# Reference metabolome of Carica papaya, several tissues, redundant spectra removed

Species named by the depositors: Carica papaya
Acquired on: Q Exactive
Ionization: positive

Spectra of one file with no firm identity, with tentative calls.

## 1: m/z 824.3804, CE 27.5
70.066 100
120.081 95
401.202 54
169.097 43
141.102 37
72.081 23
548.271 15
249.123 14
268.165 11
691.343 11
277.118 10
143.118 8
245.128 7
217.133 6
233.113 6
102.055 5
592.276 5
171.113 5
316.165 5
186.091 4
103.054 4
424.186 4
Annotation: Fragments with one fitting formula: 120.081 C8H10N+, 102.055 C4H8NO2+, 72.081 C4H10N+, 70.066 C4H8N+.

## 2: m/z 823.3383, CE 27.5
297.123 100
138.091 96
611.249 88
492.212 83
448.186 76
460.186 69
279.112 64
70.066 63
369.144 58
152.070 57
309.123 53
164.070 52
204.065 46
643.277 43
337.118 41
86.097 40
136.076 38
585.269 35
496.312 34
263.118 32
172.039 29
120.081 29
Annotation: Precursor loses C6H12O6 to 643.277. Fragments with one fitting formula: 120.081 C8H10N+, 86.097 C5H12N+, 70.066 C4H8N+.

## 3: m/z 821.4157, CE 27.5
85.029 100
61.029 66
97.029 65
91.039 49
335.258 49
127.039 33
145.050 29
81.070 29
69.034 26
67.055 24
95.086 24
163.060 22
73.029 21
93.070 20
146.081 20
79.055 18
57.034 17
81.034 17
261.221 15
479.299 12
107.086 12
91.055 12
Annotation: Ion formula probably C39H65O18+. Confidence 0.56.
Assigned peaks: 479.299 C27H43O7+; 335.258 C21H35O3+; 261.221 C18H29O+; 163.060 C6H11O5+; 145.050 C6H9O4+; 127.039 C6H7O3+; 107.086 C8H11+; 97.029 C5H5O2+; 95.086 C7H11+; 93.070 C7H9+; 91.055 C7H7+; 91.039 C3H7O3+; 85.029 C4H5O2+; 81.070 C6H9+; 81.034 C5H5O+; 79.055 C6H7+; 73.029 C3H5O2+; 69.034 C4H5O+; 67.055 C5H7+; 61.029 C2H5O2+; 57.034 C3H5O+

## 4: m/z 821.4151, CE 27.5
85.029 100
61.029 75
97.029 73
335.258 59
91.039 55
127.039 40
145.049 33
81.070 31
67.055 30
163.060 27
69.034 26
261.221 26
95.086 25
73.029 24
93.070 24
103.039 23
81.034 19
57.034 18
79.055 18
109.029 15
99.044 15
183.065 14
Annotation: Ion formula probably C39H65O18+. Confidence 0.56.
Assigned peaks: 335.258 C21H35O3+; 261.221 C18H29O+; 183.065 C9H11O4+; 163.060 C6H11O5+; 145.049 C6H9O4+; 127.039 C6H7O3+; 109.029 C6H5O2+; 103.039 C4H7O3+; 99.044 C5H7O2+; 97.029 C5H5O2+; 95.086 C7H11+; 93.070 C7H9+; 91.039 C3H7O3+; 85.029 C4H5O2+; 81.070 C6H9+; 81.034 C5H5O+; 79.055 C6H7+; 73.029 C3H5O2+; 69.034 C4H5O+; 67.055 C5H7+; 61.029 C2H5O2+; 57.034 C3H5O+

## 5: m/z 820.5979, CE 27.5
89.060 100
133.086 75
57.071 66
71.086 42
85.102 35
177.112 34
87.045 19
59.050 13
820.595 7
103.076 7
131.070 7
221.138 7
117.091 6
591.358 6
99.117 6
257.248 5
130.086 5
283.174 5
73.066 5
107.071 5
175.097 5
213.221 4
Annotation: Likely formula C40H82O15 ([M+NH4]+, ion C40H86NO15+). Confidence 0.87.
Structure candidates for C40H82O15 [M+NH4]+, most likely first: CCCCCCCCCCCCOCCOCCOCCOCCOCCOCCOCCOCCOCCOCCOCCOCCOCCOCCO, p=0.30; other, p=0.70
Assigned peaks: 820.595 C40H86NO15+ precursor; 591.358 C26H55O14+; 257.248 C16H33O2+; 221.138 C10H21O5+; 213.221 C14H29O+; 177.112 C8H17O4+; 175.097 C8H15O4+; 133.086 C6H13O3+; 131.070 C6H11O3+; 117.091 C6H13O2+; 107.071 C4H11O3+; 103.076 C5H11O2+; 99.117 C7H15+; 89.060 C4H9O2+; 87.045 C4H7O2+; 85.102 C6H13+; 73.066 C4H9O+; 71.086 C5H11+; 59.050 C3H7O+; 57.071 C4H9+

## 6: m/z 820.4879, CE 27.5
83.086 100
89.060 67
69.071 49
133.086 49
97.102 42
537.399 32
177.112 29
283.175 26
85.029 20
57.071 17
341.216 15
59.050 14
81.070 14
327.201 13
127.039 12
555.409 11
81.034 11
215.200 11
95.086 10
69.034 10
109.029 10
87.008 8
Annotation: Fragments with one fitting formula: 109.029 C6H5O2+, 97.102 C7H13+, 95.086 C7H11+, 89.060 C4H9O2+, 87.008 C3H3O3+, 85.029 C4H5O2+, 83.086 C6H11+, 81.070 C6H9+, 81.034 C5H5O+, 69.071 C5H9+, 69.034 C4H5O+, 59.050 C3H7O+, 57.071 C4H9+.

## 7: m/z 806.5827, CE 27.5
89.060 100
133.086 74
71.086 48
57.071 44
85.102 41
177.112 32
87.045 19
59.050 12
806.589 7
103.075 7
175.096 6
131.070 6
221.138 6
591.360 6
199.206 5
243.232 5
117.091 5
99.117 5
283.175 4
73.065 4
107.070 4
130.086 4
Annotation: [M+NH4]+ of C39H80O15; a weak lead is CCCCCCCCCCCOCCOCCOCCOCCOCCOCCOCCOCCOCCOCCOCCOCCOCCOCCO or something close to it. Likely class: Organooxygen compounds. Confidence 0.52.
Structure candidates for C39H80O15 [M+NH4]+, most likely first: CCCCCCCCCCCOCCOCCOCCOCCOCCOCCOCCOCCOCCOCCOCCOCCOCCOCCO, p=0.38; other, p=0.62
Assigned peaks: 806.589 C39H84NO15+ precursor; 591.360 C26H55O14+; 283.175 C12H27O7+; 243.232 C15H31O2+; 221.138 C10H21O5+; 199.206 C13H27O+; 177.112 C8H17O4+; 175.096 C8H15O4+; 133.086 C6H13O3+; 131.070 C6H11O3+; 117.091 C6H13O2+; 107.070 C4H11O3+; 103.075 C5H11O2+; 99.117 C7H15+; 89.060 C4H9O2+; 87.045 C4H7O2+; 85.102 C6H13+; 73.065 C4H9O+; 71.086 C5H11+; 59.050 C3H7O+; 57.071 C4H9+

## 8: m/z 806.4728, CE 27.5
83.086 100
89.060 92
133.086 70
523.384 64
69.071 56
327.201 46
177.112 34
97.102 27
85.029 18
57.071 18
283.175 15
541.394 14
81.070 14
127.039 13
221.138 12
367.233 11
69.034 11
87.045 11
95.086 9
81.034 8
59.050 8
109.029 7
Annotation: Fragments with one fitting formula: 109.029 C6H5O2+, 97.102 C7H13+, 95.086 C7H11+, 89.060 C4H9O2+, 87.045 C4H7O2+, 85.029 C4H5O2+, 83.086 C6H11+, 81.070 C6H9+, 81.034 C5H5O+, 69.071 C5H9+, 69.034 C4H5O+, 59.050 C3H7O+, 57.071 C4H9+.

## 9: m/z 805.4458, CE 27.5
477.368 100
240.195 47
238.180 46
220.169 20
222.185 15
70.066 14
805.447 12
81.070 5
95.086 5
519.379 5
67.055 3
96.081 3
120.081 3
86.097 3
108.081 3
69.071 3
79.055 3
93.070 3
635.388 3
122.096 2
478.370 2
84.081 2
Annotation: Fragments with one fitting formula: 95.086 C7H11+, 81.070 C6H9+, 70.066 C4H8N+.

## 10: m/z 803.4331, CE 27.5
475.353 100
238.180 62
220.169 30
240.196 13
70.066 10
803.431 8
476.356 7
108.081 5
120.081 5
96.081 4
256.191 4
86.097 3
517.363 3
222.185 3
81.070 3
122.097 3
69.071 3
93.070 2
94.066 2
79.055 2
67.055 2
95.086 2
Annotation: Fragments with one fitting formula: 120.081 C8H10N+, 108.081 C7H10N+, 70.066 C4H8N+.

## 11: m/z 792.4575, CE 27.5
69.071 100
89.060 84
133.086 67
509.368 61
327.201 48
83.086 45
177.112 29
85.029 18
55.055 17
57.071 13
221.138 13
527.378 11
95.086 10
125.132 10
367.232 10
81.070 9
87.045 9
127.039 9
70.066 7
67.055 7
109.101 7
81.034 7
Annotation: Fragments with one fitting formula: 125.132 C9H17+, 109.101 C8H13+, 95.086 C7H11+, 89.060 C4H9O2+, 87.045 C4H7O2+, 85.029 C4H5O2+, 83.086 C6H11+, 81.070 C6H9+, 81.034 C5H5O+, 70.066 C4H8N+, 69.071 C5H9+, 67.055 C5H7+, 57.071 C4H9+, 55.055 C4H7+.

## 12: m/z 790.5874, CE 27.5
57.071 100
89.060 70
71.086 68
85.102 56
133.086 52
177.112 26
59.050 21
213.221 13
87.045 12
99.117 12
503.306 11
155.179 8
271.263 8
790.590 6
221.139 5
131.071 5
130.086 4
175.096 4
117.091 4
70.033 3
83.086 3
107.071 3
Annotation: Likely formula C39H80O14 ([M+NH4]+, ion C39H84NO14+). Likely class: Organooxygen compounds. Confidence 0.87.
Structure candidates for C39H80O14 [M+NH4]+, most likely first: CCCCCCCCCCCCCOCCOCCOCCOCCOCCOCCOCCOCCOCCOCCOCCOCCOCCO, p=0.26; CC(C)CCCCCCCCCCOCCOCCOCCOCCOCCOCCOCCOCCOCCOCCOCCOCCOCCO, p=0.05; other, p=0.69
Assigned peaks: 790.590 C39H84NO14+ precursor; 503.306 C22H47O12+; 271.263 C17H35O2+; 221.139 C10H21O5+; 213.221 C14H29O+; 177.112 C8H17O4+; 175.096 C8H15O4+; 155.179 C11H23+; 133.086 C6H13O3+; 131.071 C6H11O3+; 117.091 C6H13O2+; 99.117 C7H15+; 89.060 C4H9O2+; 87.045 C4H7O2+; 85.102 C6H13+; 71.086 C5H11+; 59.050 C3H7O+; 57.071 C4H9+

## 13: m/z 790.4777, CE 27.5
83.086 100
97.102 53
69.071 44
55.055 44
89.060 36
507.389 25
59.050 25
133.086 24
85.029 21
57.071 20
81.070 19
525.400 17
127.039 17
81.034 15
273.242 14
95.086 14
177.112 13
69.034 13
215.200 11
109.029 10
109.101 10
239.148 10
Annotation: Fragments with one fitting formula: 109.101 C8H13+, 109.029 C6H5O2+, 97.102 C7H13+, 95.086 C7H11+, 89.060 C4H9O2+, 85.029 C4H5O2+, 83.086 C6H11+, 81.070 C6H9+, 81.034 C5H5O+, 69.071 C5H9+, 69.034 C4H5O+, 59.050 C3H7O+, 57.071 C4H9+, 55.055 C4H7+.

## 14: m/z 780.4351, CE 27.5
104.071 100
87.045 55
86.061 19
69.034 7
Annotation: Fragments with one fitting formula: 104.071 C4H10NO2+, 87.045 C4H7O2+, 86.061 C4H8NO+, 69.034 C4H5O+.

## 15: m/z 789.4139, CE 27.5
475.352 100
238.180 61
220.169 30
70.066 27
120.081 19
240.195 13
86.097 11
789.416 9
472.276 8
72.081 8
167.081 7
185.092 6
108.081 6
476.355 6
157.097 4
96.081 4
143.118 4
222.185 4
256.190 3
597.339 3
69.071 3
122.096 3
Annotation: Fragments with one fitting formula: 120.081 C8H10N+, 108.081 C7H10N+, 86.097 C5H12N+, 72.081 C4H10N+, 70.066 C4H8N+.

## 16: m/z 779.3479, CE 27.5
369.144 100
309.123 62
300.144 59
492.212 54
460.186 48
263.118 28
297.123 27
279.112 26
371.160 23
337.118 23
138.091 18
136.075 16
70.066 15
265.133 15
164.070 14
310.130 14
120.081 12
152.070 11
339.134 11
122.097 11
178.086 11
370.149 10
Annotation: Fragments with one fitting formula: 122.097 C8H12N+, 120.081 C8H10N+, 70.066 C4H8N+.

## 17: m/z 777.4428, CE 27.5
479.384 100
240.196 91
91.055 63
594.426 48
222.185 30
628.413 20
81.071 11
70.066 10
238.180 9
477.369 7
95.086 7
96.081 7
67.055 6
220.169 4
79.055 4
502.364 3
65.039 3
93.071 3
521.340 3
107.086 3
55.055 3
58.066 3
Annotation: Fragments with one fitting formula: 96.081 C6H10N+, 95.086 C7H11+, 91.055 C7H7+, 81.071 C6H9+, 70.066 C4H8N+, 67.055 C5H7+.

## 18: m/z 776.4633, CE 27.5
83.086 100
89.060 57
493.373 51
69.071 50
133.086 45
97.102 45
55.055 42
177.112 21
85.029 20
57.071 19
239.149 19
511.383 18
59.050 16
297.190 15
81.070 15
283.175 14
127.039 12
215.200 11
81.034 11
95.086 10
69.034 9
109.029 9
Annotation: Fragments with one fitting formula: 109.029 C6H5O2+, 97.102 C7H13+, 95.086 C7H11+, 89.060 C4H9O2+, 85.029 C4H5O2+, 83.086 C6H11+, 81.070 C6H9+, 81.034 C5H5O+, 69.071 C5H9+, 69.034 C4H5O+, 59.050 C3H7O+, 57.071 C4H9+, 55.055 C4H7+.

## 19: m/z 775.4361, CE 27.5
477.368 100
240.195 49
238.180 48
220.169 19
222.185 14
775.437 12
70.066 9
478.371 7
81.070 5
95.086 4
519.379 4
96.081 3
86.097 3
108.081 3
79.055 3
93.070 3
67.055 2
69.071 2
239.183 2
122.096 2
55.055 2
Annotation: Fragments with one fitting formula: 81.070 C6H9+, 70.066 C4H8N+.

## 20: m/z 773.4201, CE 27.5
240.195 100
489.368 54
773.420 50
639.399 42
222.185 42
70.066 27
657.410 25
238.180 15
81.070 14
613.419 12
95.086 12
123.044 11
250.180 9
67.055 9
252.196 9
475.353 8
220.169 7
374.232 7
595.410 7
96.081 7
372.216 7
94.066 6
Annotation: Fragments with one fitting formula: 96.081 C6H10N+, 95.086 C7H11+, 94.066 C6H8N+, 81.070 C6H9+, 70.066 C4H8N+, 67.055 C5H7+.

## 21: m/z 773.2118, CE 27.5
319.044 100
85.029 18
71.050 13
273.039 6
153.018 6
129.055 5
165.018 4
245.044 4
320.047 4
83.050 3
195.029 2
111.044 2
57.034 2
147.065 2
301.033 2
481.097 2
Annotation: [M+H]+ of C33H40O21; a weak lead is Myricetin 3-(2G-rhamnosylrutinoside), CC1OC(OCC2OC(Oc3c(-c4cc(O)c(O)c(O)c4)oc4cc(O)cc(O)c4c3=O)C(OC3OC(C)C(O)C(O)C3O)C(O)C2O)C(O)C(O)C1O or something close to it. Likely class: Flavonoids. Confidence 0.52.
Assigned peaks: 319.044 C15H11O8+; 273.039 C14H9O6+; 165.018 C8H5O4+; 153.018 C7H5O4+; 129.055 C6H9O3+; 85.029 C4H5O2+; 71.050 C4H7O+

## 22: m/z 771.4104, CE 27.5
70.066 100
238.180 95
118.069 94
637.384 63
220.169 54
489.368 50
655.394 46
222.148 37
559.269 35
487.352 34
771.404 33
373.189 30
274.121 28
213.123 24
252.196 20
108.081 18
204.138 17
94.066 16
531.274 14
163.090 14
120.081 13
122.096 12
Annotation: Fragments with one fitting formula: 122.096 C8H12N+, 120.081 C8H10N+, 108.081 C7H10N+, 94.066 C6H8N+, 70.066 C4H8N+.
